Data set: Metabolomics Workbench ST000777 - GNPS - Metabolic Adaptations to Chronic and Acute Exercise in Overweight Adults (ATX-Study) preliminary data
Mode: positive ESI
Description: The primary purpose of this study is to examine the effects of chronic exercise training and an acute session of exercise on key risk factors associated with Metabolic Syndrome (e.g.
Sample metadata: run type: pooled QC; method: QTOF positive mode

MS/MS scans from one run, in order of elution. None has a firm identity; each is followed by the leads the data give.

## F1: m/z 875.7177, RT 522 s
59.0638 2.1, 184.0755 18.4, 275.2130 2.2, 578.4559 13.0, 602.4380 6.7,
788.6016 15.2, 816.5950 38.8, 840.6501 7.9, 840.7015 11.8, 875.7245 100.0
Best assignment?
Tentative composition C49H100N2O8P+.

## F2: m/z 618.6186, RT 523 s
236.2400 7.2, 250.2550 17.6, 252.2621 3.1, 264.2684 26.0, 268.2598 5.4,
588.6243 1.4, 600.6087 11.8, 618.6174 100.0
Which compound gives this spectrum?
Ion formula C41H80NO2+; adduct and structure open. Class: Sphingolipids. This scan alone may not settle the call.
Peak formulas, by exact mass: m/z 264.2684 C18H34N+ | m/z 600.6087 C41H78NO+ (H2O lost) | m/z 618.6174 C41H80NO2+ precursor

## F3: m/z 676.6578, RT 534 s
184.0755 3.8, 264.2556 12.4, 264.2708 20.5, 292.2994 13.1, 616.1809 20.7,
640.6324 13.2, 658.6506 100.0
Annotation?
A weak lead: Cer 44:2;O2, C44H85NO3, [M+H]+. This scan alone may not settle the call.
Peak formulas, by exact mass: m/z 292.2994 C20H38N+ | m/z 658.6506 C44H84NO2+ (H2O lost)

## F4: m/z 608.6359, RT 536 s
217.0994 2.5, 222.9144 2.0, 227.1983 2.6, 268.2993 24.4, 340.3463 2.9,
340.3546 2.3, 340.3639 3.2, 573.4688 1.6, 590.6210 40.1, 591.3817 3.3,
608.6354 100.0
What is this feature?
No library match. Candidate ion formulas, none certain: C40H82NO2+ 0.37.

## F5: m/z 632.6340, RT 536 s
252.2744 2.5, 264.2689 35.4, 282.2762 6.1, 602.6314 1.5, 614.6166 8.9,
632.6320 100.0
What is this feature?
Tentative composition C42H82NO2+. Another ion of the same compound would help confirm this.
Peak formulas, by exact mass: m/z 264.2689 C18H34N+ | m/z 632.6320 C42H82NO2+ precursor

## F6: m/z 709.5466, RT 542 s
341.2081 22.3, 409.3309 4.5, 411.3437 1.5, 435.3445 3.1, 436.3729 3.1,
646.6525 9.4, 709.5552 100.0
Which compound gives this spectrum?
Likely the lipid CE 20:5;O (C47H74O3, [M+Na]+). Another ion of the same compound would help confirm this.
Peak formulas, by exact mass: m/z 341.2081 C20H30NaO3+ | m/z 436.3729 C31H48O+• | m/z 709.5552 C47H74NaO3+ precursor

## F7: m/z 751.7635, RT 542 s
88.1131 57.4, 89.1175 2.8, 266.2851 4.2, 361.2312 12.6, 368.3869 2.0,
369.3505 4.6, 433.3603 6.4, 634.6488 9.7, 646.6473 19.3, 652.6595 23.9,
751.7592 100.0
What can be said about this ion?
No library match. Candidate ion formulas, none certain: C48H99N2O3+ 0.25. Small ions: 88.1131 C5H14N+.

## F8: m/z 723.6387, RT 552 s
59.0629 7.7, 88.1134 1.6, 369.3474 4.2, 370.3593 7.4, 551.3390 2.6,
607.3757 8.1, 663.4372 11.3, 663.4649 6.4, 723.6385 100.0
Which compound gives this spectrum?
Tentative composition C47H83N2O3+. Another ion of the same compound would help confirm this.

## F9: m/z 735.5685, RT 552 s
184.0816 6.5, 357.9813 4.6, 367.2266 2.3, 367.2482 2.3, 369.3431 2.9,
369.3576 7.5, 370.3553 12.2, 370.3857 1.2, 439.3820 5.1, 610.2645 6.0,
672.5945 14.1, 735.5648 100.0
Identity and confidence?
Tentative composition C49H76NaO3+. Another ion of the same compound would help confirm this.

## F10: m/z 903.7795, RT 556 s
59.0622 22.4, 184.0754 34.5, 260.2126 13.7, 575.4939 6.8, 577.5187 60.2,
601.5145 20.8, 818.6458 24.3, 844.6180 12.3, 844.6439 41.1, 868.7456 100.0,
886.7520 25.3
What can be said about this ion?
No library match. No formula scored well. Losses from the precursor: NH3 to 886.7520, H2O + NH3 to 868.7456.

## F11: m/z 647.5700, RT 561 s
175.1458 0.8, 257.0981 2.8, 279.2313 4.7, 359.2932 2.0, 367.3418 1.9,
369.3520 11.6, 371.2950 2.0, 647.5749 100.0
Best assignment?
A weak lead: CE 18:3, C45H74O2, [M+H]+.
Peak formulas, by exact mass: m/z 279.2313 C18H31O2+ | m/z 359.2932 C24H39O2+ | m/z 369.3520 C27H45+ | m/z 371.2950 C25H39O2+ | m/z 647.5749 C45H75O2+ precursor

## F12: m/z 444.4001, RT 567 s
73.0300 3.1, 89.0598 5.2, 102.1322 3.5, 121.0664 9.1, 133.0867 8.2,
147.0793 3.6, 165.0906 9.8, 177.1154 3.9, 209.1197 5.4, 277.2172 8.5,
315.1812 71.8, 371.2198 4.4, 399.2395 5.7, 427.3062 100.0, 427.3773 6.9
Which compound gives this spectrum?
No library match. No formula scored well. Small ions: 133.0867 C6H13O3+, 89.0598 C4H9O2+.

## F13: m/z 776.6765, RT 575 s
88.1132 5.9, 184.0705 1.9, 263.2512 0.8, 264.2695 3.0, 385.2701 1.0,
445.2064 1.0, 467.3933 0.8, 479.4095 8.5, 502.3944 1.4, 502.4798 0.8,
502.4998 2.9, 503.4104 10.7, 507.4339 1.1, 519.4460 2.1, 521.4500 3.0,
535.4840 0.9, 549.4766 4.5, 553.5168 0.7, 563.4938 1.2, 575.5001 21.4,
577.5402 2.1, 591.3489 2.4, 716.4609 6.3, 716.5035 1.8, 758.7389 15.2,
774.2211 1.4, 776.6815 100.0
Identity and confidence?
Tentative composition C48H90NO6+. This scan alone may not settle the call.
Peak formulas, by exact mass: m/z 264.2695 C18H34N+ | m/z 479.4095 C30H55O4+ | m/z 502.4998 C34H64NO+ | m/z 503.4104 C32H55O4+ | m/z 549.4766 C34H63NO4+• | m/z 575.5001 C37H67O4+ | m/z 776.6815 C48H90NO6+ precursor

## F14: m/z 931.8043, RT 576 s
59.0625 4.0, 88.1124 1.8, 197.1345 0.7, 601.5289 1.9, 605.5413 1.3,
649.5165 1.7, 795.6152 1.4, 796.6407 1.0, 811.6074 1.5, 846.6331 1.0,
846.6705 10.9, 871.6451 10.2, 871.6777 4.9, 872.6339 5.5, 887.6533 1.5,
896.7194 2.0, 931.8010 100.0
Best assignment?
Tentative composition C57H107N2O7+. Another ion of the same compound would help confirm this.

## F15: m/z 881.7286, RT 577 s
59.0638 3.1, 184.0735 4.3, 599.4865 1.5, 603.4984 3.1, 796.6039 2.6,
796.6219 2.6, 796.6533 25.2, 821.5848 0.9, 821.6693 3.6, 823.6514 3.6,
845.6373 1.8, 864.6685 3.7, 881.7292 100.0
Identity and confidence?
Tentative composition C55H97N2O6+. Another ion of the same compound would help confirm this.
Peak formulas, by exact mass: m/z 184.0735 C9H12O4+• | m/z 603.4984 C38H67O5+ | m/z 821.6693 C53H89O6+ (C2H8N2 lost) | m/z 823.6514 C51H87N2O6+ (C4H10 lost) | m/z 881.7292 C55H97N2O6+ precursor

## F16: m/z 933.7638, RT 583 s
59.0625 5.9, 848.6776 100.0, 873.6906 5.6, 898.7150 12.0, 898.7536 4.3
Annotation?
Tentative composition C59H101N2O6+. Another ion of the same compound would help confirm this.
Peak formulas, by exact mass: m/z 848.6776 C54H90NO6+ (C5H11N lost)

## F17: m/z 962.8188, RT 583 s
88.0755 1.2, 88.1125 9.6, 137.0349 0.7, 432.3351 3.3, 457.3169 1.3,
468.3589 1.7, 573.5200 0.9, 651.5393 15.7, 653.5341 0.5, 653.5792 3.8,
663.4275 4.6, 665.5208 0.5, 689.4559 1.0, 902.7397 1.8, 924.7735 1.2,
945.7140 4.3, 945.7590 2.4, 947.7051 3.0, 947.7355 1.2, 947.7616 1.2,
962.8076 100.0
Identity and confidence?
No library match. No formula scored well. Small ions: 88.1125 C5H14N+, 88.0755 C4H10NO+.

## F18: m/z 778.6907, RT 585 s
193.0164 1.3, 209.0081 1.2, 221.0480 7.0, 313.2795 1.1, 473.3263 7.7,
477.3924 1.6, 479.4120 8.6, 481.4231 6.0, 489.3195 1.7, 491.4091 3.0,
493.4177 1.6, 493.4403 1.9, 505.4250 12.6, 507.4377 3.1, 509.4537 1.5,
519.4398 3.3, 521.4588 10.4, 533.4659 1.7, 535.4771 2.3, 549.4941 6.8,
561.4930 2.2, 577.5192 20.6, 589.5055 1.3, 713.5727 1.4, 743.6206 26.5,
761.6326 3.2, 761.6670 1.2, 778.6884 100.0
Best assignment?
Ion formula C48H92NO6+; adduct and structure open.
Peak formulas, by exact mass: m/z 477.3924 C30H53O4+ | m/z 479.4120 C30H55O4+ | m/z 481.4231 C30H57O4+ | m/z 491.4091 C31H55O4+ | m/z 505.4250 C32H57O4+ | m/z 509.4537 C32H61O4+ | m/z 519.4398 C33H59O4+ | m/z 521.4588 C33H61O4+ | m/z 577.5192 C37H69O4+ | m/z 761.6670 C48H89O6+ (NH3 lost) | m/z 778.6884 C48H92NO6+ precursor

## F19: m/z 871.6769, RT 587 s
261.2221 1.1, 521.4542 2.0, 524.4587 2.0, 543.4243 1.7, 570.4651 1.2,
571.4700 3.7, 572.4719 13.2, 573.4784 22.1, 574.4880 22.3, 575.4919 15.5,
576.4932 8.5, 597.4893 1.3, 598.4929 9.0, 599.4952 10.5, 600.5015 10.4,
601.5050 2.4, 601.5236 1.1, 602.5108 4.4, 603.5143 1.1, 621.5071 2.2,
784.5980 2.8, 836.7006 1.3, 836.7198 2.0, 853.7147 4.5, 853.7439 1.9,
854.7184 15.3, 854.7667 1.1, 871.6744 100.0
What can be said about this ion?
Tentative composition C55H92NaO6+. Another ion of the same compound would help confirm this.
